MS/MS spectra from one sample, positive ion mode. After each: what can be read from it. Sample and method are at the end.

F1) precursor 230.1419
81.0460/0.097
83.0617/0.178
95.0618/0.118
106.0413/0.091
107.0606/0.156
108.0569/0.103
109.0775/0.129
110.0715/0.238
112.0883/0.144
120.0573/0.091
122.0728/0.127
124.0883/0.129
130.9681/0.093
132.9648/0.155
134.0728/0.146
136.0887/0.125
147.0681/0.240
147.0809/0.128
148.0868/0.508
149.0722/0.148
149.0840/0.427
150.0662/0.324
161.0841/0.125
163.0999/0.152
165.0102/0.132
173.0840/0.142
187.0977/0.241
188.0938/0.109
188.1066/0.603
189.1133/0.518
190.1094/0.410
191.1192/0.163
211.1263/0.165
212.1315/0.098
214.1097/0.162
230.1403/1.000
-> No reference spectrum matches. No confident formula. Mass differences fit H2O to 212.1315. Small ions: 110.0715 C5H8N3+, 107.0606 C6H7N2+. Commonly read as 110.0715 (histidine immonium), though other structures fit. It comes off at 450 s.

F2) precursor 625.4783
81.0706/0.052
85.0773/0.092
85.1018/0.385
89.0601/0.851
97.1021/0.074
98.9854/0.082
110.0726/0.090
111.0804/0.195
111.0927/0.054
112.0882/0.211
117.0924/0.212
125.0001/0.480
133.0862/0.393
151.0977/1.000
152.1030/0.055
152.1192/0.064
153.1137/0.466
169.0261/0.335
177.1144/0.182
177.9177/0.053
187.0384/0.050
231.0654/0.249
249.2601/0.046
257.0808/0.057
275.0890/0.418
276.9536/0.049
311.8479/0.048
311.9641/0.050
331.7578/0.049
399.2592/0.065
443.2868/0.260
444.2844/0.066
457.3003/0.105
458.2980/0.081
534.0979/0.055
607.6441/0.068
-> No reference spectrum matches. No confident formula. Small ions: 153.1137 C7H13N4+, 133.0862 C6H13O3+, 89.0601 C4H9O2+. Commonly read as 133.0862 (polyethylene glycol unit), 89.0601 (polyethylene glycol unit), though other structures fit. It comes off at 403 s.

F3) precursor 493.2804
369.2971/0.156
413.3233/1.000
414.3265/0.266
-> Assigned ions: 413.3233 C22H46NaO5+, 369.2971 C20H42NaO4+. Likely CCCCCCCCCCCCCCOCCOCCOCCOCCOS(=O)(=O)O or a close isomer (C22H46O8S, [M+Na]+). Likely class: Organic sulfuric acids and derivatives. It comes off at 364 s.
Structure candidates for C22H46O8S [M+Na]+, most likely first: 0.74 CCCCCCCCCCCCCCOCCOCCOCCOCCOS(=O)(=O)O; 0.26 not listed

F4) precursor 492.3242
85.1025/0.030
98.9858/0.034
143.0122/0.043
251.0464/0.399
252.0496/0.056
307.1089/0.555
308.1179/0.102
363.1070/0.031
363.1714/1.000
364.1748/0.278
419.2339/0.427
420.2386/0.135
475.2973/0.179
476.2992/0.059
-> Assigned ions: 475.2973 C28H44O4P+, 419.2339 C24H36O4P+, 363.1714 C20H28O4P+, 307.1089 C16H20O4P+, 251.0464 C12H12O4P+. Tentatively bis(2,4-ditert-butylphenyl) hydrogen phosphate, CC(C)(C)c1ccc(OP(=O)(O)Oc2ccc(C(C)(C)C)cc2C(C)(C)C)c(C(C)(C)C)c1 (C28H43O4P, [M+NH4]+). Likely class: Organic phosphoric acids and derivatives. It comes off at 410 s.
Structure candidates for C28H43O4P [M+NH4]+, most likely first: 0.63 bis(2,4-ditert-butylphenyl) hydrogen phosphate, CC(C)(C)c1ccc(OP(=O)(O)Oc2ccc(C(C)(C)C)cc2C(C)(C)C)c(C(C)(C)C)c1; 0.04 bis(2,6-ditert-butylphenyl) hydrogen phosphate, CC(C)(C)c1cccc(C(C)(C)C)c1OP(=O)(O)Oc1c(C(C)(C)C)cccc1C(C)(C)C; 0.03 bis(3,5-ditert-butylphenyl) hydrogen phosphate, CC(C)(C)c1cc(OP(=O)(O)Oc2cc(C(C)(C)C)cc(C(C)(C)C)c2)cc(C(C)(C)C)c1; 0.30 not listed

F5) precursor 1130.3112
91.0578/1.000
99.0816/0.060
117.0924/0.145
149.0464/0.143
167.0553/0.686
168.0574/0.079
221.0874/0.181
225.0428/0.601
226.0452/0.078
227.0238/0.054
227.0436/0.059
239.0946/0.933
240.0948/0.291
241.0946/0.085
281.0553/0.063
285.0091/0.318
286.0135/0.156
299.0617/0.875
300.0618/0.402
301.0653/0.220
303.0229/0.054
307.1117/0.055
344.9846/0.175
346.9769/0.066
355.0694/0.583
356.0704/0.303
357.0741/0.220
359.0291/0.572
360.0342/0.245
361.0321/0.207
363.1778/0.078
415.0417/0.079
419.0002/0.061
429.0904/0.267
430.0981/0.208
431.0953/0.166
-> Reads as siloxane background ion. It comes off at 392 s.

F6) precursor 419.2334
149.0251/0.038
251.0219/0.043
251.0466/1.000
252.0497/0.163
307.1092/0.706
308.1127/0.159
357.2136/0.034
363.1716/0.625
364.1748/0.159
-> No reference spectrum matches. Tentative formulas, best first: C26H31N2O3+ (score 0.43, explains 49%). Mass differences fit C4H8 to 363.1716. It comes off at 387 s.

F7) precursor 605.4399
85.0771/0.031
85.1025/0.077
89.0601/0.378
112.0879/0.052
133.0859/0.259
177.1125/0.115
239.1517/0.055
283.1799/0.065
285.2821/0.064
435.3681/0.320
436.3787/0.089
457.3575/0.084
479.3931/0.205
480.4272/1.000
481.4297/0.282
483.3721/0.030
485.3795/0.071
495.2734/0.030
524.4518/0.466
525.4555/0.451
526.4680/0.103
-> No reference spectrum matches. No confident formula. Small ions: 133.0859 C6H13O3+, 89.0601 C4H9O2+. Commonly read as 133.0859 (polyethylene glycol unit), 89.0601 (polyethylene glycol unit), though other structures fit. It comes off at 366 s.

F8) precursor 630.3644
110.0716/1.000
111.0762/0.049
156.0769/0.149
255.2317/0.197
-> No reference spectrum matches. No confident formula. Small ions: 156.0769 C6H10N3O2+, 110.0716 C5H8N3+. Commonly read as 110.0716 (histidine immonium), though other structures fit. It comes off at 397 s.

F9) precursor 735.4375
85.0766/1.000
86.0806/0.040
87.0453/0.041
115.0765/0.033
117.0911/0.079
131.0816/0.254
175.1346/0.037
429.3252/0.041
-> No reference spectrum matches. No confident formula. Small ions: 131.0816 C5H11N2O2+, 117.0911 C6H13O2+, 85.0766 C4H9N2+. It comes off at 390 s.

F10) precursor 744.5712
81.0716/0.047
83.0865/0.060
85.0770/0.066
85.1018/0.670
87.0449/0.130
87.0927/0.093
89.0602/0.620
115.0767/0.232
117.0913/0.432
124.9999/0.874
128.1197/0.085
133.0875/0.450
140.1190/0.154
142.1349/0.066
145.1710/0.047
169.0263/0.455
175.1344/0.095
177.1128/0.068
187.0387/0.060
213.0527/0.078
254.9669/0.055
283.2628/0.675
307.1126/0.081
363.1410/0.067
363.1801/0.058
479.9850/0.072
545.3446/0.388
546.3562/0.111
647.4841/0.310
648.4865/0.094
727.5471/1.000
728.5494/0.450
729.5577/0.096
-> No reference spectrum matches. No confident formula. Mass differences fit NH3 to 727.5471. Small ions: 117.0913 C6H13O2+, 89.0602 C4H9O2+, 85.1018 C6H13+. Commonly read as 89.0602 (polyethylene glycol unit), though other structures fit. It comes off at 384 s.

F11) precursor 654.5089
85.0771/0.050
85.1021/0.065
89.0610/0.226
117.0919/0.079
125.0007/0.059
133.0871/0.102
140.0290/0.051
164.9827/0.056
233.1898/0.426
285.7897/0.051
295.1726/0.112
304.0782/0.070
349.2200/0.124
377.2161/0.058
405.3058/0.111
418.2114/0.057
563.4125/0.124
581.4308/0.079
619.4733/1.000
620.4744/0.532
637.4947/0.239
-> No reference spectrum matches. No confident formula. Mass differences fit H2O + NH3 to 619.4733. Small ions: 117.0919 C6H13O2+. It comes off at 430 s.

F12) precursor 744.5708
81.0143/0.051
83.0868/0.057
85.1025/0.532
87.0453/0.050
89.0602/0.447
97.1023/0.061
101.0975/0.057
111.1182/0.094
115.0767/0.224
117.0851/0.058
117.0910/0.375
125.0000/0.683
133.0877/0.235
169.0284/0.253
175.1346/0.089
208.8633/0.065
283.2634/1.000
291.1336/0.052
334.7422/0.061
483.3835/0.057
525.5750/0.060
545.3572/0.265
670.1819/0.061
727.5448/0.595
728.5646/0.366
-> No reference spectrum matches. Tentative formulas, best first: C38H79N3NaO9+ (score 0.17, explains 49%). Mass differences fit NH3 to 727.5448. Small ions: 117.0910 C6H13O2+, 89.0602 C4H9O2+. Commonly read as 89.0602 (polyethylene glycol unit), though other structures fit. It comes off at 426 s.

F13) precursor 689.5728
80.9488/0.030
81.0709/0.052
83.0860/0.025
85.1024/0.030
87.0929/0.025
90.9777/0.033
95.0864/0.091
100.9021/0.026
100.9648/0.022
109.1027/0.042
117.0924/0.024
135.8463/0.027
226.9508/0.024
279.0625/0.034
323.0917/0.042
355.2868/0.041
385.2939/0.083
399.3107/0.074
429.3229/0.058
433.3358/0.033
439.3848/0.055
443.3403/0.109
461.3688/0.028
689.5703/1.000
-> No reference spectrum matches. No confident formula. Small ions: 95.0864 C7H11+, 83.0860 C6H11+. It comes off at 461 s.

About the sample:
Organism or sample type: Homo sapiens
Acquired on: Q Exactive
Preparation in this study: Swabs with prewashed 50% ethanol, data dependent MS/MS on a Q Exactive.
Extract: 50% ethanol swab
Material: skin or object surface swab
Project: MS Group 4 Person 4.1 through 4.4
